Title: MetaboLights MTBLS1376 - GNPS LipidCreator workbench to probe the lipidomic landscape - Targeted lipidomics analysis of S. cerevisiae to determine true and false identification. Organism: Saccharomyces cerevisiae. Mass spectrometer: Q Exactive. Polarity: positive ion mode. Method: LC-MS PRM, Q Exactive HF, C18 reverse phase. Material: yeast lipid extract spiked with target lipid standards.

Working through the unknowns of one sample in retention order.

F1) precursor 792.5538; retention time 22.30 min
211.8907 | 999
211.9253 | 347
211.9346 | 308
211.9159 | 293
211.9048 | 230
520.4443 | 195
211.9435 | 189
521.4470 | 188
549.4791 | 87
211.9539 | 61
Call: Best ion formula, uncertain: C45H79NO8P+. Some main peaks are unassigned, so the spectrum may be mixed.

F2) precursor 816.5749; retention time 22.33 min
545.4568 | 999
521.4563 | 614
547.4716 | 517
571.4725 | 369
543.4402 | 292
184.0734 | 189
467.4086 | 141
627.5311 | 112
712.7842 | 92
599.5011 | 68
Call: Best ion formula, uncertain: C44H83NO10P+.
Peak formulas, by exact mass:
571.4725 C37H63O4+
547.4716 C35H63O4+
545.4568 C35H61O4+
543.4402 C35H59O4+
521.4563 C33H61O4+
467.4086 C29H55O4+
184.0734 C5H15NO4P+

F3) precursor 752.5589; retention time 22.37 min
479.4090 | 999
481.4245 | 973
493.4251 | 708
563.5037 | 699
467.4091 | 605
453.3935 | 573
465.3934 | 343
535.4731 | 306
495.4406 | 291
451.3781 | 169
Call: Best ion formula, uncertain: C43H79NO7P+. The call may need more than this one scan.
Peak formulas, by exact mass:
563.5037 C36H67O4+
535.4731 C34H63O4+
495.4406 C31H59O4+
493.4251 C31H57O4+
481.4245 C30H57O4+
479.4090 C30H55O4+
467.4091 C29H55O4+
465.3934 C29H53O4+
453.3935 C28H53O4+
451.3781 C28H51O4+

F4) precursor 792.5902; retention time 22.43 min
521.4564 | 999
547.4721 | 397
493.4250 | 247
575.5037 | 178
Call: Best ion formula, uncertain: C46H83NO7P+. Another ion of the same compound would help confirm this.
Peak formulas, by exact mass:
575.5037 C37H67O4+
547.4721 C35H63O4+
521.4564 C33H61O4+
493.4250 C31H57O4+

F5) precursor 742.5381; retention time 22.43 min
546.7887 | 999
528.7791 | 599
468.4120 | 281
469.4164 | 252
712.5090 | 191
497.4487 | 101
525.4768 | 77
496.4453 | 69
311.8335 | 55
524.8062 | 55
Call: Best ion formula, uncertain: C41H77NO8P+. The call may need more than this one scan. Some main peaks are unassigned, so the spectrum may be mixed.

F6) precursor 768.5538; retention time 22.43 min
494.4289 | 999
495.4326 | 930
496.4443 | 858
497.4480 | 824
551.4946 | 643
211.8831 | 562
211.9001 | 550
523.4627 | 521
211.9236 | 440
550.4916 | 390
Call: Best ion formula, uncertain: C43H79NO8P+.

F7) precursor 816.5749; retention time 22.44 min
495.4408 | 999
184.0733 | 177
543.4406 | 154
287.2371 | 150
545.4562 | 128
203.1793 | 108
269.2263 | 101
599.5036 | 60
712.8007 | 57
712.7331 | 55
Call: Best ion formula, uncertain: C44H83NO10P+.
Peak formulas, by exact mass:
599.5036 C39H67O4+
545.4562 C35H61O4+
543.4406 C35H59O4+
495.4408 C31H59O4+
287.2371 C20H31O+
269.2263 C20H29+
203.1793 C15H23+
184.0733 C5H15NO4P+

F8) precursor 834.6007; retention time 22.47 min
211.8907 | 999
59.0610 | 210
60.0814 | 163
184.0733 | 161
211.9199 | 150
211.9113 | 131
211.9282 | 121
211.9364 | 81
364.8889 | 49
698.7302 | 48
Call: Best ion formula, uncertain: C48H85NO8P+. Some main peaks are unassigned, so the spectrum may be mixed.

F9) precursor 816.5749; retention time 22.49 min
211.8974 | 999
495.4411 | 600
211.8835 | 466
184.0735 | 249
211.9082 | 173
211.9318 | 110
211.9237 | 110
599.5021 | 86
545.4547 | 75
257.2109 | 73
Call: Best ion formula, uncertain: C44H83NO10P+. Some main peaks are unassigned, so the spectrum may be mixed.

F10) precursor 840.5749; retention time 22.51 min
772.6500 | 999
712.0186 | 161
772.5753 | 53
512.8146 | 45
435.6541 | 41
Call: Best ion formula, uncertain: C46H83NO10P+. Some main peaks are unassigned, so the spectrum may be mixed.

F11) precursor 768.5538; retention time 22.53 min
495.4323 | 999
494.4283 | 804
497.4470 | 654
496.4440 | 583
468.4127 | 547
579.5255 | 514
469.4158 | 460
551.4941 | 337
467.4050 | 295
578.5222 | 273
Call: A weak lead: PA 40:5, C43H75O8P, [M+NH4]+.

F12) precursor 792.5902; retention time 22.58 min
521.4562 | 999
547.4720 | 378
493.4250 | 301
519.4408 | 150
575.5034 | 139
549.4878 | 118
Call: Best ion formula, uncertain: C46H83NO7P+. The call may need more than this one scan.
Peak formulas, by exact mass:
575.5034 C37H67O4+
549.4878 C35H65O4+
547.4720 C35H63O4+
521.4562 C33H61O4+
519.4408 C33H59O4+
493.4250 C31H57O4+

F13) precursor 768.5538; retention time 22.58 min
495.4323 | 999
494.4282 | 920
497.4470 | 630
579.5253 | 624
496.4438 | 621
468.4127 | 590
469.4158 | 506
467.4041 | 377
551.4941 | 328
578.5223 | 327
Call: A weak lead: PA 40:5, C43H75O8P, [M+NH4]+.

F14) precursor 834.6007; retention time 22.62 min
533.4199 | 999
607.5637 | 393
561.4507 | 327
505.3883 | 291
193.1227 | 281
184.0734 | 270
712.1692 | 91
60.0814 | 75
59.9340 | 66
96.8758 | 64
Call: Probably PC 40:6, C48H84NO8P, as [M+H]+.
Peak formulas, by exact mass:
561.4507 C35H61O5+
533.4199 C33H57O5+
505.3883 C31H53O5+
193.1227 C12H17O2+
184.0734 C5H15NO4P+
60.0814 C3H10N+

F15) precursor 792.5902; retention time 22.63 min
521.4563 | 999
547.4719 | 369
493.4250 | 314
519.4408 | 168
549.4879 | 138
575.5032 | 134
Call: Best ion formula, uncertain: C46H83NO7P+. Another ion of the same compound would help confirm this.
Peak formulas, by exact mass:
575.5032 C37H67O4+
549.4879 C35H65O4+
547.4719 C35H63O4+
521.4563 C33H61O4+
519.4408 C33H59O4+
493.4250 C31H57O4+

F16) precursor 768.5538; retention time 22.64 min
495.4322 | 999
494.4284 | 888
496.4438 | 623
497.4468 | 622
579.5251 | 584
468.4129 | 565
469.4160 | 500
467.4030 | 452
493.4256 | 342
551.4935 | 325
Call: A weak lead: PA 40:5, C43H75O8P, [M+NH4]+.

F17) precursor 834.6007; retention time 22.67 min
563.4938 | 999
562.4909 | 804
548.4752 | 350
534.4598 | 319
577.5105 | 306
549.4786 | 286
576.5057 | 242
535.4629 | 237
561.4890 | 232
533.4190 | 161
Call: Best ion formula, uncertain: C48H85NO8P+.

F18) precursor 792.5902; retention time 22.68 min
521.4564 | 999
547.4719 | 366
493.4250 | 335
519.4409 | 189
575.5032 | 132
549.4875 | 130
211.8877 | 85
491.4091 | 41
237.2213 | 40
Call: Best ion formula, uncertain: C46H83NO7P+. The call may need more than this one scan.
Peak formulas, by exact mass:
575.5032 C37H67O4+
549.4875 C35H65O4+
547.4719 C35H63O4+
521.4564 C33H61O4+
519.4409 C33H59O4+
493.4250 C31H57O4+
491.4091 C31H55O4+
237.2213 C16H29O+

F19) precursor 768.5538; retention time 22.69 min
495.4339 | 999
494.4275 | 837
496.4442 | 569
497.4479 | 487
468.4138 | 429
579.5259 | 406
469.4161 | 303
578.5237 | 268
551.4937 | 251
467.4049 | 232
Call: A weak lead: PA 40:5, C43H75O8P, [M+NH4]+.

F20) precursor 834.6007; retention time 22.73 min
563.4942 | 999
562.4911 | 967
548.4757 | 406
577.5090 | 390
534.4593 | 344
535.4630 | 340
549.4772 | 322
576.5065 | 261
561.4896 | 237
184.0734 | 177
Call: A weak lead: PC 40:6, C48H84NO8P, [M+H]+.

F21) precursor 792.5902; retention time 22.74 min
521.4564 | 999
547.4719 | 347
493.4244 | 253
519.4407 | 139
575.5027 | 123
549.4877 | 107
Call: Best ion formula, uncertain: C46H83NO7P+. Another ion of the same compound would help confirm this.
Peak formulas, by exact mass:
575.5027 C37H67O4+
549.4877 C35H65O4+
547.4719 C35H63O4+
521.4564 C33H61O4+
519.4407 C33H59O4+
493.4244 C31H57O4+

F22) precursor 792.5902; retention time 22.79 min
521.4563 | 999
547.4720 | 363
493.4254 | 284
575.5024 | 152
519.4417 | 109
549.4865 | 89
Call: Best ion formula, uncertain: C46H83NO7P+. Another ion of the same compound would help confirm this.
Peak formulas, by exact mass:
575.5024 C37H67O4+
547.4720 C35H63O4+
521.4563 C33H61O4+
519.4417 C33H59O4+
493.4254 C31H57O4+

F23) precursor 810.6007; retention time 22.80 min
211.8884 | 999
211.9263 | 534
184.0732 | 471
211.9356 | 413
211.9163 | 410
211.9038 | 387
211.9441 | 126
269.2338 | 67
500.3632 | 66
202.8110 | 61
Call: Composition C46H85NO8P+; not identified further. Some main peaks are unassigned, so the spectrum may be mixed.

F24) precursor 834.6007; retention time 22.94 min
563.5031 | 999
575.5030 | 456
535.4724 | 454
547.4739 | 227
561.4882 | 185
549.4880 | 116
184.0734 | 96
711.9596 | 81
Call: Best ion formula, uncertain: C48H85NO8P+.
Peak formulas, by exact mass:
575.5030 C37H67O4+
563.5031 C36H67O4+
561.4882 C36H65O4+
549.4880 C35H65O4+
547.4739 C35H63O4+
535.4724 C34H63O4+
184.0734 C5H15NO4P+

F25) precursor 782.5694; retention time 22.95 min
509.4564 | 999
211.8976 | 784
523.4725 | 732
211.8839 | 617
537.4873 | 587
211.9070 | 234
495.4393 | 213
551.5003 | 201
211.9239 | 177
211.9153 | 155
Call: A weak lead: PC 36:4, C44H80NO8P, [M+H]+. A better scan would help confirm this.
Peak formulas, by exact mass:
537.4873 C34H65O4+
523.4725 C33H63O4+
509.4564 C32H61O4+

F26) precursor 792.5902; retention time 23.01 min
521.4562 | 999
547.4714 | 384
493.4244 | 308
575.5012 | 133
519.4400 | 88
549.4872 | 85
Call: A weak lead: PC 38:4, C46H84NO8P, [M+H-H2O]+. Another ion of the same compound would help confirm this.
Peak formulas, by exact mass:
549.4872 C35H65O4+
547.4714 C35H63O4+
521.4562 C33H61O4+
519.4400 C33H59O4+
493.4244 C31H57O4+

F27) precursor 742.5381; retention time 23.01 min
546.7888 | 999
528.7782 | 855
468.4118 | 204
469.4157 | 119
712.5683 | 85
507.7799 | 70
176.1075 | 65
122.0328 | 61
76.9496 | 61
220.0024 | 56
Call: Best ion formula, uncertain: C41H77NO8P+. The call may need more than this one scan. Some main peaks are unassigned, so the spectrum may be mixed.

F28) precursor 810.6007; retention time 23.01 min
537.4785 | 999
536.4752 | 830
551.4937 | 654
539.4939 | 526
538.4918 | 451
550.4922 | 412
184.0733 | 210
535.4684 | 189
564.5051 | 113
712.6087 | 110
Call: Likely formula C46H84NO8P ([M+H]+, ion C46H85NO8P+).

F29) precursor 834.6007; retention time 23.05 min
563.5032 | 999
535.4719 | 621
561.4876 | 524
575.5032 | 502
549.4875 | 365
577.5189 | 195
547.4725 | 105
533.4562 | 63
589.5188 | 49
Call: Best ion formula, uncertain: C48H85NO8P+.
Peak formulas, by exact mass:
589.5188 C38H69O4+
577.5189 C37H69O4+
575.5032 C37H67O4+
563.5032 C36H67O4+
561.4876 C36H65O4+
549.4875 C35H65O4+
547.4725 C35H63O4+
535.4719 C34H63O4+
533.4562 C34H61O4+

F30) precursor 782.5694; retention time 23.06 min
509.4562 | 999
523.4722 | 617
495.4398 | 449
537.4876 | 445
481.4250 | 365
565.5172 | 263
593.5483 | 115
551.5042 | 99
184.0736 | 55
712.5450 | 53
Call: Best ion formula, uncertain: C44H81NO8P+. A better scan would help confirm this.
Peak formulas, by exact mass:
551.5042 C35H67O4+
537.4876 C34H65O4+
523.4722 C33H63O4+
509.4562 C32H61O4+
495.4398 C31H59O4+
481.4250 C30H57O4+
184.0736 C5H15NO4P+

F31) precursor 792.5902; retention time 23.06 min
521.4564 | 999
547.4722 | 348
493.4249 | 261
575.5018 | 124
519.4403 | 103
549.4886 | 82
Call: Best ion formula, uncertain: C46H83NO7P+. Another ion of the same compound would help confirm this.
Peak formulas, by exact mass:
549.4886 C35H65O4+
547.4722 C35H63O4+
521.4564 C33H61O4+
519.4403 C33H59O4+
493.4249 C31H57O4+

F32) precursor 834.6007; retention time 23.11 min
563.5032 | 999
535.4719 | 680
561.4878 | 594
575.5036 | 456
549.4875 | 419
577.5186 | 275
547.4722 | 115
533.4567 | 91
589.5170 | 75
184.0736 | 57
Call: Best ion formula, uncertain: C48H85NO8P+.
Peak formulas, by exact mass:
577.5186 C37H69O4+
575.5036 C37H67O4+
563.5032 C36H67O4+
561.4878 C36H65O4+
549.4875 C35H65O4+
547.4722 C35H63O4+
535.4719 C34H63O4+
533.4567 C34H61O4+
184.0736 C5H15NO4P+

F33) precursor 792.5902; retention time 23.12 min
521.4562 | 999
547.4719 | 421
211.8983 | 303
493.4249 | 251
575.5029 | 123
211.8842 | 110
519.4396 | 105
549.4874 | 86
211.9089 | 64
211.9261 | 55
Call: Best ion formula, uncertain: C46H83NO7P+. The call may need more than this one scan.
Peak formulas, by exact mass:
575.5029 C37H67O4+
549.4874 C35H65O4+
547.4719 C35H63O4+
521.4562 C33H61O4+
493.4249 C31H57O4+

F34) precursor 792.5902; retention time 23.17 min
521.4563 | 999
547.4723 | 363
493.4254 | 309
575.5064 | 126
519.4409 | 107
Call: Best ion formula, uncertain: C46H83NO7P+. Another ion of the same compound would help confirm this.
Peak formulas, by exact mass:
575.5064 C40H65NO+•
547.4723 C35H63O4+
521.4563 C33H61O4+
519.4409 C33H59O4+
493.4254 C31H57O4+
